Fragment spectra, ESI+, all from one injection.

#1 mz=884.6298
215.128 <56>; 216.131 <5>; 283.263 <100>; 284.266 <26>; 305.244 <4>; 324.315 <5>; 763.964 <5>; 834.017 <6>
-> Ion C45H90NO15+, likely [M+NH4]+ of C45H86O15; structure open. Elutes at 1033 s.

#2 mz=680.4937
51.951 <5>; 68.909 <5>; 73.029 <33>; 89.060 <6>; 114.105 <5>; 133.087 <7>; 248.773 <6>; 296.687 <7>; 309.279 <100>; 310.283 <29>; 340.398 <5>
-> Small ions: 133.087 C6H13O3+, 89.060 C4H9O2+, 73.029 C3H5O2+. No confident formula. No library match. Elutes at 1030 s.

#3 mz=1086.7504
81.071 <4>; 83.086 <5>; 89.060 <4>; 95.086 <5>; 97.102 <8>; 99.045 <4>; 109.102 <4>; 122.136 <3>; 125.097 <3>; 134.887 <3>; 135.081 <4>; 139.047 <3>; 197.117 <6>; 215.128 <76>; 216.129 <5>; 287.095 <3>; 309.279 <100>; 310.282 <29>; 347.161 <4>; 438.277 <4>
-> Small ions: 97.102 C7H13+, 95.086 C7H11+, 83.086 C6H11+. No confident formula. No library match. Elutes at 1034 s.

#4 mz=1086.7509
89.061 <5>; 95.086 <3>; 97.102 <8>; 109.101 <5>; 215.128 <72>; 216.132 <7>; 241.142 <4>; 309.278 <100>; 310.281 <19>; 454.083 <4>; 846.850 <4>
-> Small ions: 97.102 C7H13+, 89.061 C4H9O2+. No confident formula. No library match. Elutes at 1032 s.

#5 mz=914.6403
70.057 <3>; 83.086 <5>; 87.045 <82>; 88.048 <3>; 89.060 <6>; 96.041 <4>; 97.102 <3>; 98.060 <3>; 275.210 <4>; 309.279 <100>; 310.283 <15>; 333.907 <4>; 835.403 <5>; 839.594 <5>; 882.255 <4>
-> Small ions: 89.060 C4H9O2+, 87.045 C4H7O2+, 83.086 C6H11+. No confident formula. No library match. Elutes at 1027 s.

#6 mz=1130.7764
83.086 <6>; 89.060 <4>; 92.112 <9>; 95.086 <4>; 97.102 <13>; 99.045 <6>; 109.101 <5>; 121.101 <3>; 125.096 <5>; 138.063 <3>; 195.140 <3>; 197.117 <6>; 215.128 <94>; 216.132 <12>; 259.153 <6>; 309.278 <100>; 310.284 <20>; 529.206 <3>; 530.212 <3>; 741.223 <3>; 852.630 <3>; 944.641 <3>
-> Small ions: 99.045 C5H7O2+, 97.102 C7H13+, 83.086 C6H11+. No confident formula. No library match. Elutes at 1037 s.

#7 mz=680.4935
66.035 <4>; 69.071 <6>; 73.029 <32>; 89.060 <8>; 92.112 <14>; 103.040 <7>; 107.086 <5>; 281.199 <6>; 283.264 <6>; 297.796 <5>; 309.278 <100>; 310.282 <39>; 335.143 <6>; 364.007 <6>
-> Small ions: 103.040 C4H7O3+, 89.060 C4H9O2+, 73.029 C3H5O2+, 69.071 C5H9+. No confident formula. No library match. Elutes at 1036 s.

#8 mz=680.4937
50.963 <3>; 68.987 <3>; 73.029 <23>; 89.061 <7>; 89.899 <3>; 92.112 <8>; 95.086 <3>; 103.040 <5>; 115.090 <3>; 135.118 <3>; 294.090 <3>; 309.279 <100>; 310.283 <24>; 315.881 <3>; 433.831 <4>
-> Small ions: 89.061 C4H9O2+, 73.029 C3H5O2+. No confident formula. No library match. Elutes at 1041 s.

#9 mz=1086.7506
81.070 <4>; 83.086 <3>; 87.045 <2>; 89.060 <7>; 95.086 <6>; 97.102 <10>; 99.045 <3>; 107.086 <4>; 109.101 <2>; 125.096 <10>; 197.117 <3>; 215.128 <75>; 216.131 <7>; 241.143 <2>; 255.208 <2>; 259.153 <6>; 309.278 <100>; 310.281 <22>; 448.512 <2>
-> Small ions: 97.102 C7H13+, 95.086 C7H11+, 89.060 C4H9O2+. No confident formula. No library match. Elutes at 1043 s.

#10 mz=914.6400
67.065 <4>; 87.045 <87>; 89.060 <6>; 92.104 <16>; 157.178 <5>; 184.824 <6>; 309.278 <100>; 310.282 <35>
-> Small ions: 89.060 C4H9O2+, 87.045 C4H7O2+. No confident formula. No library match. Elutes at 1034 s.

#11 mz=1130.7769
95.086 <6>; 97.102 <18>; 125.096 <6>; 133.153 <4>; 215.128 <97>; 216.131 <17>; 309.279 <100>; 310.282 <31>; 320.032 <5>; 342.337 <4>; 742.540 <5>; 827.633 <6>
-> Small ions: 125.096 C8H13O+, 97.102 C7H13+, 95.086 C7H11+. No confident formula. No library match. Elutes at 1033 s.

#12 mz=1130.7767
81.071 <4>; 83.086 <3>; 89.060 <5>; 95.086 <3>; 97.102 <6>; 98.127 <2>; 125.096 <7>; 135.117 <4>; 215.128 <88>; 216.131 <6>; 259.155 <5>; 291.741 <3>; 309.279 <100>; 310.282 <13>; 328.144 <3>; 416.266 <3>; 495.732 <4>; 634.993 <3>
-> Small ions: 125.096 C8H13O+, 97.102 C7H13+. No confident formula. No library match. Elutes at 1026 s.

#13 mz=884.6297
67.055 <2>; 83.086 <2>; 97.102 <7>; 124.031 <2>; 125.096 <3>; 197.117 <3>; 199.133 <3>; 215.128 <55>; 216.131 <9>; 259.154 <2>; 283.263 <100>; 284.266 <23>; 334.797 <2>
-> Ion C45H90NO15+, likely [M+NH4]+ of C45H86O15; structure open. Elutes at 1044 s.

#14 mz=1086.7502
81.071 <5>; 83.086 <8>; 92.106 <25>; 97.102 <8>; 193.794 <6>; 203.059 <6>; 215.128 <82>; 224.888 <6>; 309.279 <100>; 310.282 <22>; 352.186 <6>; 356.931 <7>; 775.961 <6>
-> Small ions: 97.102 C7H13+, 83.086 C6H11+, 81.071 C6H9+. No confident formula. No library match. Elutes at 1033 s.

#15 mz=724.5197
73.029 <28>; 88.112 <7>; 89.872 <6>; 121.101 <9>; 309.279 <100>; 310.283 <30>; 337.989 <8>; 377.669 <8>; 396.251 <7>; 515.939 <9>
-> Small ions: 88.112 C5H14N+, 73.029 C3H5O2+. No confident formula. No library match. Elutes at 1035 s.

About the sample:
Sample origin: Theonella swinhoei
MS platform: Q Exactive
Preparation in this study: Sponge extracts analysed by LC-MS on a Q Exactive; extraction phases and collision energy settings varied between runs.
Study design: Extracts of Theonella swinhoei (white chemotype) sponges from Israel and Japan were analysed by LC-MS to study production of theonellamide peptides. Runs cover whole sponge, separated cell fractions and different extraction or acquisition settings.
Material: sponge tissue
Study: Theonella swinhoei (white chemotype)
